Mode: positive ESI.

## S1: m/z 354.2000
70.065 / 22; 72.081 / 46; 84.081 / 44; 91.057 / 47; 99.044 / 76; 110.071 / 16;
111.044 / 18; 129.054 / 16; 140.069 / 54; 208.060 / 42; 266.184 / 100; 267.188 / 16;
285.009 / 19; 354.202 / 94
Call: Low-mass fragments fit 84.081 C5H10N+, 72.081 C4H10N+, 70.065 C4H8N+. Observed at 83 s.

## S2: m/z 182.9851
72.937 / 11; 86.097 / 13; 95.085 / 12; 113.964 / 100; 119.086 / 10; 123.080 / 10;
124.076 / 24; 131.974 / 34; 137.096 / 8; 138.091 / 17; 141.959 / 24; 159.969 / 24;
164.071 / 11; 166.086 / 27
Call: Likely inorganic or metal-containing ion. This scan alone may not settle the call. Observed at 100 s.

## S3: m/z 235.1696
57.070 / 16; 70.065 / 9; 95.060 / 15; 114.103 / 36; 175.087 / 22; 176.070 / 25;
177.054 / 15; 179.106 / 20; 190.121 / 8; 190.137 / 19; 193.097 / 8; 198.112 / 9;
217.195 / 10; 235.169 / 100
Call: Losses from the precursor: C4H8 to 179.106. Low-mass fragments fit 70.065 C4H8N+, 57.070 C4H9+. Observed at 75 s.

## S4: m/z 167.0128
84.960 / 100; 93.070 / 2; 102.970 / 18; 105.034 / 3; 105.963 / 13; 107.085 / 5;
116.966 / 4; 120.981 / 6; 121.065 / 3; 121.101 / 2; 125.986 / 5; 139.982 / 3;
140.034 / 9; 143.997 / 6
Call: Likely inorganic or metal-containing ion. Observed at 86 s.

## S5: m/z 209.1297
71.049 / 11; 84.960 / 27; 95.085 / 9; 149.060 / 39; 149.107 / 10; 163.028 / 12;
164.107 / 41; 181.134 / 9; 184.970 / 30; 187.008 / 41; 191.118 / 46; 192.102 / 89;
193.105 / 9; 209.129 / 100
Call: Low-mass fragments fit 149.107 C9H13N2+, 95.085 C7H11+. Observed at 75 s.

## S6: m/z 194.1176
58.066 / 16 C3H8N+; 70.065 / 11 C4H8N+; 89.060 / 4; 107.049 / 2 C7H7O+; 107.960 / 8; 109.959 / 9;
135.044 / 48 C8H7O2+; 135.092 / 6; 136.047 / 4; 151.950 / 3; 177.164 / 3; 178.098 / 10 C11H14O2+•;
178.122 / 10; 194.117 / 100 C11H16NO2+ precursor
Call: C11H16NO2+; most likely C11H15NO2 as [M+H]+. No structure assigned. Observed at 83 s.

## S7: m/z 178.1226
58.066 / 16 C3H8N+; 59.050 / 2 C3H7O+; 91.054 / 9 C7H7+; 109.076 / 8; 119.049 / 42 C8H7O+; 120.052 / 4;
123.091 / 2; 128.951 / 8; 133.065 / 3 C9H9O+; 135.945 / 3; 146.961 / 4; 149.023 / 3;
153.956 / 2; 178.123 / 100 C11H16NO+ precursor
Call: [M]+ of C11H16NO; best candidate, uncertain: trimethyl(phenacyl)azanium, C[N+](C)(C)CC(=O)c1ccccc1. Observed at 98 s.
Ranked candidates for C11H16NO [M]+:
- 0.61 trimethyl(phenacyl)azanium, C[N+](C)(C)CC(=O)c1ccccc1
- 0.39 something else

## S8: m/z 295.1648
70.065 / 5 C4H8N+; 84.081 / 5 C5H10N+; 86.097 / 100 C5H12N+; 87.100 / 5; 101.060 / 5 C5H9O2+; 101.071 / 6 C4H9N2O+;
120.081 / 11 C8H10N+; 136.076 / 11 C8H10NO+; 165.054 / 5 C9H9O3+; 166.086 / 10 C9H12NO2+; 174.087 / 6; 177.103 / 5 C10H13N2O+;
182.081 / 13 C9H12NO3+; 295.164 / 23 C15H23N2O4+ precursor
Call: Likely H-Leu-Tyr-OH, CC(C)CC(N)C(=O)NC(Cc1ccc(O)cc1)C(=O)O or a close isomer (C15H22N2O4, [M+H]+). Likely class: Carboxylic acids and derivatives. Observed at 93 s.
Ranked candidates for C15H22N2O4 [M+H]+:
- 0.27 Ile-Tyr, CCC(C)C(N)C(=O)NC(Cc1ccc(O)cc1)C(=O)O
- 0.11 H-Leu-Tyr-OH, CC(C)CC(N)C(=O)NC(Cc1ccc(O)cc1)C(=O)O
- 0.62 something else

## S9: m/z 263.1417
56.050 / 33 C3H6N+; 61.011 / 8 C2H5S+; 70.065 / 5 C4H8N+; 74.060 / 4 C3H8NO+; 84.081 / 4 C5H10N+; 86.097 / 8 C5H12N+;
104.053 / 100 C4H10NS+; 116.071 / 25 C5H10NO2+; 120.081 / 19 C8H10N+; 132.102 / 5 C6H14NO2+; 160.076 / 60; 215.139 / 8 C10H19N2O3+;
219.113 / 25; 263.141 / 13 C11H23N2O3S+ precursor
Call: C11H23N2O3S+; most likely C11H22N2O3S as [M+H]+. No structure assigned. Likely class: Carboxylic acids and derivatives. Observed at 107 s.
Ranked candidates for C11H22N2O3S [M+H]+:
- 0.18 methionylisoleucine, CCC(C)C(NC(=O)C(N)CCSC)C(=O)O
- 0.06 Met-Leu, CSCCC(N)C(=O)NC(CC(C)C)C(=O)O
- 0.76 something else

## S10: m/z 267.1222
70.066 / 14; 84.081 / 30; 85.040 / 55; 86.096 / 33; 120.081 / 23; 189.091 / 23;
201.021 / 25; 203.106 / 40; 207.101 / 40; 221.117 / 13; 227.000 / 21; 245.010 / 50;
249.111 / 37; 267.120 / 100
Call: Losses from the precursor: H2O to 249.111, CH2O2 to 221.117, C2H4O2 to 207.101, CH2O2 + H2O to 203.106. Low-mass fragments fit 120.081 C8H10N+, 86.096 C5H12N+, 85.040 C3H5N2O+, 84.081 C5H10N+, 70.066 C4H8N+. Observed at 117 s.

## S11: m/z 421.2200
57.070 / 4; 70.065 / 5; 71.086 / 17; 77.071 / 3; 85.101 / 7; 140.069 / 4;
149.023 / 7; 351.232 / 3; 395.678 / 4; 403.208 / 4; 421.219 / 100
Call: Candidate ion formulas, none certain: C22H30N4NaO3+, score 0.09. Losses from the precursor: H2O to 403.208. Low-mass fragments fit 85.101 C6H13+, 77.071 C2H9N2O+, 71.086 C5H11+, 70.065 C4H8N+, 57.070 C4H9+. Observed at 76 s.

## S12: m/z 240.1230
84.081 / 32 C5H10N+; 108.044 / 23 C6H6NO+; 111.044 / 20 C6H7O2+; 126.055 / 23 C6H8NO2+; 130.086 / 13 C6H12NO2+; 134.096 / 100 C9H12N+;
152.071 / 11 C8H10NO2+; 163.075 / 15 C10H11O2+; 177.091 / 28 C11H13O2+; 181.086 / 17 C10H13O3+; 195.101 / 48 C11H15O3+; 197.128 / 54;
223.096 / 29 C12H15O4+; 240.122 / 92 C12H18NO4+ precursor
Call: Tentative composition C12H18NO4+. This scan alone may not settle the call. Observed at 96 s.

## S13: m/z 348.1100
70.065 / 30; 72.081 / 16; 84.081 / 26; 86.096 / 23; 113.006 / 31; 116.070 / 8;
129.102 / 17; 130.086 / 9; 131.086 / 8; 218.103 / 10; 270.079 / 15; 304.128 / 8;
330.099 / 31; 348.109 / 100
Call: Losses from the precursor: H2O to 330.099. Low-mass fragments fit 131.086 C10H11+, 116.070 C5H10NO2+, 86.096 C5H12N+, 84.081 C5H10N+, 72.081 C4H10N+, 70.065 C4H8N+. Observed at 97 s.

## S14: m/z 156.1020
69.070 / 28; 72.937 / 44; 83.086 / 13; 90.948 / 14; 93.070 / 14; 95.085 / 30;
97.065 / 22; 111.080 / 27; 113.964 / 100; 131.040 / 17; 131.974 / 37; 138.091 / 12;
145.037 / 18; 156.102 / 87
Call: Ion formula C8H14NO2+; adduct and structure open. Observed at 102 s.

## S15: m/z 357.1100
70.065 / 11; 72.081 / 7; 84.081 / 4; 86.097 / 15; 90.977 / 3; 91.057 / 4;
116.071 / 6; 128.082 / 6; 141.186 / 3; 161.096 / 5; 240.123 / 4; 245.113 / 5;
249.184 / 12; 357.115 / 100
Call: Low-mass fragments fit 116.071 C5H10NO2+, 86.097 C5H12N+, 84.081 C5H10N+, 72.081 C4H10N+, 70.065 C4H8N+. Observed at 74 s.

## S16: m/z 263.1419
70.065 / 30 C4H8N+; 72.081 / 3; 84.081 / 6 C5H10N+; 86.097 / 100 C5H12N+; 87.100 / 4; 104.053 / 4;
121.065 / 3; 135.091 / 7 C8H11N2+; 150.058 / 19 C5H12NO2S+; 169.134 / 3; 220.118 / 4; 240.018 / 11;
258.028 / 7; 263.140 / 16 C11H23N2O3S+ precursor
Call: C11H23N2O3S+; most likely C11H22N2O3S as [M+H]+. No structure assigned. Likely class: Carboxylic acids and derivatives. Observed at 91 s.
Ranked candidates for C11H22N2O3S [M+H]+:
- 0.17 Leu-met, CSCCC(NC(=O)C(N)CC(C)C)C(=O)O
- 0.07 H-Ile-Met-OH, CCC(C)C(N)C(=O)NC(CCSC)C(=O)O
- 0.76 something else

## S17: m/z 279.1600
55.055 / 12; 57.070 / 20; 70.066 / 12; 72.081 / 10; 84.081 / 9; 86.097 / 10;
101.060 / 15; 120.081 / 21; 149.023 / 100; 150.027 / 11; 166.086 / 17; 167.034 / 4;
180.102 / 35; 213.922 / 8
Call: Low-mass fragments fit 120.081 C8H10N+, 86.097 C5H12N+, 84.081 C5H10N+, 72.081 C4H10N+, 70.066 C4H8N+, 57.070 C4H9+, 55.055 C4H7+. Observed at 78 s.

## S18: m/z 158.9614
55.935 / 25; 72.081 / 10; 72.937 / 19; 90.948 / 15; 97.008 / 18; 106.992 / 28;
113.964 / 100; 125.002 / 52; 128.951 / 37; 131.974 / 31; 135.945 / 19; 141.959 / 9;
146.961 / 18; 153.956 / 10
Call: Likely inorganic or metal-containing ion. Observed at 76 s.

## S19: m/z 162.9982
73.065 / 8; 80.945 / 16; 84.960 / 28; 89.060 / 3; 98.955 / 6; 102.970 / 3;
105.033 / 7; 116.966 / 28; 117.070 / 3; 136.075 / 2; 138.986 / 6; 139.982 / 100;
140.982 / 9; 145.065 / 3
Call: Likely inorganic or metal-containing ion. Observed at 78 s.

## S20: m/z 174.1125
69.070 / 6 C5H9+; 95.085 / 7 C7H11+; 97.065 / 4 C6H9O+; 114.091 / 4; 122.019 / 6; 138.091 / 6 C8H12NO+;
139.075 / 4 C8H11O2+; 146.060 / 6; 150.014 / 10; 156.102 / 100 C8H14NO2+; 156.138 / 31; 157.105 / 10;
157.142 / 4; 174.113 / 6 C8H16NO3+ precursor
Call: C8H16NO3+; most likely C8H15NO3 as [M+H]+. No structure assigned. Observed at 94 s.

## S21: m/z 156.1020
67.055 / 9 C5H7+; 69.070 / 26 C5H9+; 72.937 / 33; 81.070 / 11 C6H9+; 90.948 / 10; 95.085 / 22 C7H11+;
97.065 / 18 C6H9O+; 111.080 / 10 C7H11O+; 113.964 / 79; 126.091 / 10 C7H12NO+; 131.974 / 26; 138.091 / 13 C8H12NO+;
139.075 / 12 C8H11O2+; 156.102 / 100 C8H14NO2+ precursor
Call: Ion formula C8H14NO2+; adduct and structure open. Observed at 120 s.

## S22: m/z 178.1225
58.066 / 18 C3H8N+; 59.050 / 3 C3H7O+; 91.054 / 10 C7H7+; 99.020 / 3; 105.070 / 3 C8H9+; 119.049 / 44 C8H7O+;
120.052 / 4; 128.951 / 6; 133.033 / 3; 133.065 / 4 C9H9O+; 135.945 / 4; 146.961 / 5;
149.024 / 3; 178.123 / 100 C11H16NO+ precursor
Call: [M]+ of C11H16NO; best candidate, uncertain: trimethyl(phenacyl)azanium, C[N+](C)(C)CC(=O)c1ccccc1. Observed at 109 s.
Ranked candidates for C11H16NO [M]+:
- 0.59 trimethyl(phenacyl)azanium, C[N+](C)(C)CC(=O)c1ccccc1
- 0.41 something else

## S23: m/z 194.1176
58.066 / 16 C3H8N+; 59.050 / 7 C3H7O+; 89.060 / 4; 107.960 / 13; 109.959 / 13; 121.101 / 3;
133.101 / 3 C10H13+; 135.044 / 42 C8H7O2+; 136.047 / 4; 151.950 / 3; 153.949 / 4; 171.959 / 3;
177.164 / 4; 194.117 / 100 C11H16NO2+ precursor
Call: C11H16NO2+; most likely C11H15NO2 as [M+H]+. No structure assigned. Observed at 116 s.

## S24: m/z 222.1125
58.066 / 41 C3H8N+; 86.097 / 12 C5H12N+; 90.977 / 17; 91.054 / 14 C7H7+; 119.049 / 37 C8H7O+; 123.092 / 14;
135.044 / 12 C8H7O2+; 149.023 / 42 C8H5O3+; 163.039 / 30 C9H7O3+; 163.075 / 18 C10H11O2+; 176.070 / 18 C10H10NO2+; 178.123 / 35 C11H16NO+;
199.997 / 14; 222.113 / 100 C12H16NO3+ precursor
Call: C12H16NO3+; most likely C12H15NO3 as [M+H]+. No structure assigned. Observed at 90 s.

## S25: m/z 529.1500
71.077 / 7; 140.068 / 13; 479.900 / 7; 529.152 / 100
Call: Tentative composition C24H29N6O2S3+. This scan alone may not settle the call. Observed at 88 s.

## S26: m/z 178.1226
55.935 / 2; 58.066 / 19 C3H8N+; 91.054 / 9 C7H7+; 95.086 / 2 C7H11+; 109.076 / 5; 119.049 / 43 C8H7O+;
120.052 / 4; 128.951 / 7; 135.945 / 3; 146.961 / 5; 149.023 / 3; 153.956 / 2;
160.075 / 2; 178.123 / 100 C11H16NO+ precursor
Call: Tentatively trimethyl(phenacyl)azanium, C[N+](C)(C)CC(=O)c1ccccc1 or a related isomer (C11H16NO, [M]+). Observed at 87 s.
Ranked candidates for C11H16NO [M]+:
- 0.36 trimethyl(phenacyl)azanium, C[N+](C)(C)CC(=O)c1ccccc1
- 0.64 something else

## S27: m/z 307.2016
55.055 / 2; 70.065 / 2; 83.086 / 5 C6H11+; 86.097 / 4; 122.096 / 29 C8H12N+; 123.100 / 2;
126.091 / 6 C7H12NO+; 164.107 / 11 C10H14NO+; 182.118 / 100 C10H16NO2+; 183.121 / 11; 247.180 / 16 C15H23N2O+; 248.183 / 3;
289.191 / 2; 307.201 / 9 C17H27N2O3+ precursor
Call: Tentative composition C17H27N2O3+. Observed at 113 s.

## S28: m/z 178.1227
55.935 / 3; 58.066 / 20 C3H8N+; 59.050 / 3 C3H7O+; 59.073 / 2; 88.969 / 2; 91.054 / 10 C7H7+;
119.049 / 43 C8H7O+; 120.052 / 4; 128.951 / 10; 135.945 / 4; 146.961 / 6; 149.023 / 4;
153.956 / 3; 178.123 / 100 C11H16NO+ precursor
Call: Tentatively trimethyl(phenacyl)azanium, C[N+](C)(C)CC(=O)c1ccccc1 or a related isomer (C11H16NO, [M]+). Observed at 77 s.
Ranked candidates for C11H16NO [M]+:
- 0.37 trimethyl(phenacyl)azanium, C[N+](C)(C)CC(=O)c1ccccc1
- 0.63 something else

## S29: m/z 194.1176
58.066 / 16 C3H8N+; 70.065 / 20 C4H8N+; 89.060 / 4; 107.960 / 10; 109.959 / 11; 135.044 / 42 C8H7O2+;
136.048 / 3; 151.949 / 3; 153.948 / 4; 169.960 / 3; 171.959 / 3; 177.164 / 2;
178.123 / 20; 194.117 / 100 C11H16NO2+ precursor
Call: C11H16NO2+; most likely C11H15NO2 as [M+H]+. No structure assigned. Observed at 94 s.

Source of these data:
Sample origin: Rattus norvegicus
Acquired on: Q Exactive
Material: feces
Title: ONR RatStudy
MassIVE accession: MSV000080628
